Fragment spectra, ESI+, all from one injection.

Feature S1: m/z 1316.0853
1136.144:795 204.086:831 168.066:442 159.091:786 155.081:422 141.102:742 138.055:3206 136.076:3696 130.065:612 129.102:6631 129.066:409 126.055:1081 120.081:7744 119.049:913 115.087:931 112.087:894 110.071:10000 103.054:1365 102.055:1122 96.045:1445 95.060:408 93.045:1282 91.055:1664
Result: Fragments with one fitting formula: 159.091 C10H11N2+, 130.065 C9H8N+, 120.081 C8H10N+, 115.087 C5H11N2O+, 112.087 C5H10N3+, 110.071 C5H8N3+, 103.054 C8H7+, 102.055 C4H8NO2+, 96.045 C5H6NO+, 93.045 C5H5N2+, 91.055 C7H7+. Possible markers: 120.081 (phenylalanine immonium), 110.071 (histidine immonium), 91.055 (benzyl or tropylium). No confident formula. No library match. RT = 6.1 min

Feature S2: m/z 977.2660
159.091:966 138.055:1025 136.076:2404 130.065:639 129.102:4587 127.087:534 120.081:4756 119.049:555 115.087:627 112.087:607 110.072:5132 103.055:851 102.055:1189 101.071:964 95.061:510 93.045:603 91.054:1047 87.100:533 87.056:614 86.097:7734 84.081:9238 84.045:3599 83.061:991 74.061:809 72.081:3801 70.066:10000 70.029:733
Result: Fragments with one fitting formula: 138.055 C7H8NO2+, 130.065 C9H8N+, 120.081 C8H10N+, 115.087 C5H11N2O+, 112.087 C5H10N3+, 110.072 C5H8N3+, 103.055 C8H7+, 102.055 C4H8NO2+, 101.071 C4H9N2O+, 95.061 C5H7N2+, 93.045 C5H5N2+, 91.054 C7H7+, 87.056 C3H7N2O+, 86.097 C5H12N+, 84.081 C5H10N+, 84.045 C4H6NO+, 83.061 C4H7N2+, 74.061 C3H8NO+, 72.081 C4H10N+, 70.066 C4H8N+, 70.029 C3H4NO+. Possible markers: 120.081 (phenylalanine immonium), 110.072 (histidine immonium), 86.097 (leucine or isoleucine immonium). No confident formula. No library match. RT = 6.1 min

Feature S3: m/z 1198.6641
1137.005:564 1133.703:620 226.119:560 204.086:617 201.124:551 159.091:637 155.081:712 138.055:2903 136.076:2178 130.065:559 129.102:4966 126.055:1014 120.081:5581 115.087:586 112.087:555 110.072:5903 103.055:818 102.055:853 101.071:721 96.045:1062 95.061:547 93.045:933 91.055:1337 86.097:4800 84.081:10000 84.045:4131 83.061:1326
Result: Fragments with one fitting formula: 159.091 C10H11N2+, 130.065 C9H8N+, 120.081 C8H10N+, 115.087 C5H11N2O+, 112.087 C5H10N3+, 110.072 C5H8N3+, 103.055 C8H7+, 102.055 C4H8NO2+, 101.071 C4H9N2O+, 96.045 C5H6NO+, 95.061 C5H7N2+, 93.045 C5H5N2+, 91.055 C7H7+, 86.097 C5H12N+, 84.081 C5H10N+, 84.045 C4H6NO+, 83.061 C4H7N2+. Possible markers: 120.081 (phenylalanine immonium), 110.072 (histidine immonium), 86.097 (leucine or isoleucine immonium). No confident formula. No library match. RT = 6.1 min

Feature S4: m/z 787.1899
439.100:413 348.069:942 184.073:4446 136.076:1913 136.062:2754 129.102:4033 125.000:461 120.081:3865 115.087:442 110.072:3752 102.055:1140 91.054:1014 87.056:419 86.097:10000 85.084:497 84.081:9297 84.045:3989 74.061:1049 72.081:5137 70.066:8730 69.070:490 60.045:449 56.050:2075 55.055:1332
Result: Fragments with one fitting formula: 136.062 C5H6N5+, 120.081 C8H10N+, 110.072 C5H8N3+, 102.055 C4H8NO2+, 91.054 C7H7+, 86.097 C5H12N+, 84.081 C5H10N+, 84.045 C4H6NO+, 74.061 C3H8NO+, 72.081 C4H10N+, 70.066 C4H8N+, 56.050 C3H6N+, 55.055 C4H7+. Possible markers: 136.062 (protonated adenine), 120.081 (phenylalanine immonium), 110.072 (histidine immonium). No confident formula. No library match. RT = 6.1 min

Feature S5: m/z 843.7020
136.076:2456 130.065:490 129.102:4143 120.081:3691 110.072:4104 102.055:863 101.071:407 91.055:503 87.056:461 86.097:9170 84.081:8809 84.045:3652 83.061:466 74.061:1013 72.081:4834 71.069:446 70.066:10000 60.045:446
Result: Fragments with one fitting formula: 120.081 C8H10N+, 110.072 C5H8N3+, 102.055 C4H8NO2+, 91.055 C7H7+, 86.097 C5H12N+, 84.081 C5H10N+, 84.045 C4H6NO+, 74.061 C3H8NO+, 72.081 C4H10N+, 70.066 C4H8N+. Possible markers: 120.081 (phenylalanine immonium), 110.072 (histidine immonium), 86.097 (leucine or isoleucine immonium). No confident formula. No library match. RT = 6.2 min

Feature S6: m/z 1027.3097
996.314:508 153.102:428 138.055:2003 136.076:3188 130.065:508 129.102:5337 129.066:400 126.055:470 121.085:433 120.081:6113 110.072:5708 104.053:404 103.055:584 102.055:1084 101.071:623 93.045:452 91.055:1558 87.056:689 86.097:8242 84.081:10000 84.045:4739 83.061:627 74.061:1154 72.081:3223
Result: Fragments with one fitting formula: 136.076 C8H10NO+, 130.065 C9H8N+, 120.081 C8H10N+, 110.072 C5H8N3+, 103.055 C8H7+, 102.055 C4H8NO2+, 101.071 C4H9N2O+, 91.055 C7H7+, 87.056 C3H7N2O+, 86.097 C5H12N+, 84.081 C5H10N+, 84.045 C4H6NO+, 83.061 C4H7N2+, 74.061 C3H8NO+, 72.081 C4H10N+. Possible markers: 136.076 (tyrosine immonium), 120.081 (phenylalanine immonium), 110.072 (histidine immonium). No confident formula. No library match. RT = 6.2 min

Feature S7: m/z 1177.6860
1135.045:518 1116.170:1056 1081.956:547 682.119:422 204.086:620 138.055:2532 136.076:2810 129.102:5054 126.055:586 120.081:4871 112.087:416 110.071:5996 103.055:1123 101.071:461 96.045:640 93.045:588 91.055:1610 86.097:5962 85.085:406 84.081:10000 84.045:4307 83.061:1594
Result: Fragments with one fitting formula: 136.076 C8H10NO+, 120.081 C8H10N+, 110.071 C5H8N3+, 103.055 C8H7+, 96.045 C5H6NO+, 93.045 C5H5N2+, 91.055 C7H7+, 86.097 C5H12N+, 84.081 C5H10N+, 84.045 C4H6NO+, 83.061 C4H7N2+. Possible markers: 136.076 (tyrosine immonium), 120.081 (phenylalanine immonium), 110.071 (histidine immonium). No confident formula. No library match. RT = 6.2 min

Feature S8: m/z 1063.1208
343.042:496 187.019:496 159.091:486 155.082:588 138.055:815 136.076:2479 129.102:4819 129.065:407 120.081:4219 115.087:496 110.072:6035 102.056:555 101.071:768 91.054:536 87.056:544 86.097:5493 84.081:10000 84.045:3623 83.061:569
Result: Fragments with one fitting formula: 155.082 C7H11N2O2+, 120.081 C8H10N+, 110.072 C5H8N3+, 102.056 C4H8NO2+, 101.071 C4H9N2O+, 91.054 C7H7+, 87.056 C3H7N2O+, 86.097 C5H12N+, 84.081 C5H10N+, 84.045 C4H6NO+, 83.061 C4H7N2+. Possible markers: 120.081 (phenylalanine immonium), 110.072 (histidine immonium), 86.097 (leucine or isoleucine immonium). No confident formula. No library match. RT = 6.3 min

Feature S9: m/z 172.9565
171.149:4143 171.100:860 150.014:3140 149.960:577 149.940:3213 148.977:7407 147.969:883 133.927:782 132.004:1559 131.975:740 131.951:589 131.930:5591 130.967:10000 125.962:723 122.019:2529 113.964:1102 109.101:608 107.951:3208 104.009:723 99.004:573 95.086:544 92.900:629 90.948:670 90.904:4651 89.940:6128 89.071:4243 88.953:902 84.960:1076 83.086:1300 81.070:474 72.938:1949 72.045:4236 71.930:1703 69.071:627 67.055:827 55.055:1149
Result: Reads as inorganic or metal-containing ion. Confidence 0.80. RT = 7.5 min

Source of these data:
Species: Mus musculus
Mass spectrometer: Q Exactive
Sample: latitude and longitude as deposited: 35.19 N, 97.44 W; method: C8 column, positive mode, Q Exactive; extract: aqueous only, no organic extraction; material: heart slices
Study: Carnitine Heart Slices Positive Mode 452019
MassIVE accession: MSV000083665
